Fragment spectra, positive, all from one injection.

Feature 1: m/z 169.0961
> 70.065,"9999" C4H8N+ (loss of C4H5NO2)
> 169.097,"9472" precursor
> 86.096,"1400" C5H12N+ (loss of C3HNO2)
> 109.045,"1296"
> 74.058,"1260"
> 104.051,"1116" C7H6N+ (loss of CH7NO2)
> 167.083,"920"
> 98.974,"882"
> 123.030,"839"
> 137.031,"798"
> 144.078,"763"
> 86.954,"669"
> 117.958,"655"
> 140.992,"472"
> 127.978,"463"
> 142.110,"437"
> 56.973,"402"
ID: C8H13N2O2+; most likely C8H12N2O2 as [M+H]+. No structure assigned. This scan alone may not settle the call. Estimated probability 0.75. Elutes at 34 s.

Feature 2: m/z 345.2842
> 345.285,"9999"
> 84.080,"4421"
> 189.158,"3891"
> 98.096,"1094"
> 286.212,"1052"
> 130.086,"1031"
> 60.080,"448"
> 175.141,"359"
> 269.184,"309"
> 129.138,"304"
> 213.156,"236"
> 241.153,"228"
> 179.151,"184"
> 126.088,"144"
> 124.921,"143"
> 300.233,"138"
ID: Ranked ion formulas (unconfirmed): C17H37N4O3+ (74% of fragment height). Mass differences fit C3H9N to 286.212. Fragments with one fitting formula: 129.138 C7H17N2+, 98.096 C6H12N+, 84.080 C5H10N+, 60.080 C3H10N+. Commonly read as 84.080 (lysine or pipecolate immonium), though other structures fit. Elutes at 20 s.

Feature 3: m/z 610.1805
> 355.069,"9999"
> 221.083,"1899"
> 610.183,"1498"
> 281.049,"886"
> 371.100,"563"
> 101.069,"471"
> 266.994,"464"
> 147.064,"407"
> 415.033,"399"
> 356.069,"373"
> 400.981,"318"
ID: Reads as siloxane background ion. Estimated probability 0.95. Elutes at 164 s.

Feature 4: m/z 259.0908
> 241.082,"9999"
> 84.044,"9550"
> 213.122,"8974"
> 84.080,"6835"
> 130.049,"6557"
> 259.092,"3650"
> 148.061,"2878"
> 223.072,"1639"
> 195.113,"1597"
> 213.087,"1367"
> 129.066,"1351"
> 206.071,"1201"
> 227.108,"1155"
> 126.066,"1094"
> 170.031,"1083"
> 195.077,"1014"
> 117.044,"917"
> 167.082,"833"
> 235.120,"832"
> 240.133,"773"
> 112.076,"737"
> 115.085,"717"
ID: The ion at 130.049 would be the monomer if this is a proton-bound dimer. Mass differences fit CH2O2 to 213.087, CH2O2 + H2O to 195.077, C5H7NO3 to 130.049. Fragments with one fitting formula: 115.085 C5H11N2O+, 84.080 C5H10N+. Commonly read as 84.080 (lysine or pipecolate immonium), though other structures fit. Elutes at 26 s.

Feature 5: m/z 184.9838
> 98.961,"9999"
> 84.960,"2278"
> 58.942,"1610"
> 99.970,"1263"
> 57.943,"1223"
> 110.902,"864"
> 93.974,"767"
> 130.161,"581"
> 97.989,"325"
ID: Reads as inorganic or metal-containing ion. Estimated probability 0.80. Elutes at 192 s.

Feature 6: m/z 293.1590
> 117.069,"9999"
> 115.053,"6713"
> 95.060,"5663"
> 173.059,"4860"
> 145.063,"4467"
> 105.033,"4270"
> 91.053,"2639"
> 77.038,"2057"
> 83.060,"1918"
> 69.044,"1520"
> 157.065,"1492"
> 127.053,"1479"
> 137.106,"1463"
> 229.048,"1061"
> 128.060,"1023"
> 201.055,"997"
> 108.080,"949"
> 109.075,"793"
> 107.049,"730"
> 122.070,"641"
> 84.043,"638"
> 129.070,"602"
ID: Fragments with one fitting formula: 69.044 C3H5N2+. Elutes at 40 s.

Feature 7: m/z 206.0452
> 206.045,"9999" precursor
> 146.972,"5122" C2H4NaO4S+ (loss of C3H9N)
> 67.015,"1025" C2H4NaO+
> 165.002,"726"
> 111.043,"451" C4H8NaO2+ (loss of CH5NO2S)
> 100.039,"361" C4H6NO2+
> 184.157,"307"
> 82.065,"305" C5H8N+
> 126.088,"211" C5H13NNaO+ (loss of SO3)
ID: C5H13NNaO4S+; most likely C5H13NO4S as [M+Na]+. No structure assigned. Estimated probability 0.70. Elutes at 23 s.
Structure candidates for C5H13NO4S [M+Na]+, most likely first: 46% choline sulfate, C[N+](C)(C)CCOS(=O)(=O)[O-]; 54% something else

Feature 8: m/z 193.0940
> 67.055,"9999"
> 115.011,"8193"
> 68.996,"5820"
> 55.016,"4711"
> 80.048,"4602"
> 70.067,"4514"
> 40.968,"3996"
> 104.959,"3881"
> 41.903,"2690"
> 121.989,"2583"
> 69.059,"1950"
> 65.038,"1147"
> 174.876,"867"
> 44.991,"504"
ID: Fragments with one fitting formula: 67.055 C5H7+, 55.016 C3H3O+. Elutes at 38 s.

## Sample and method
Species: Penicillium atrosanguineum
MS platform: 6545 Q-TOF LC/MS
Preparation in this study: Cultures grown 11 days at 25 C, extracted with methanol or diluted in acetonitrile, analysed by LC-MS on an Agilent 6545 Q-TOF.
Sample: time: 11 days; medium: PDB MP; genotype: wild type; strain: 34669; extract: methanol 1:1
Title: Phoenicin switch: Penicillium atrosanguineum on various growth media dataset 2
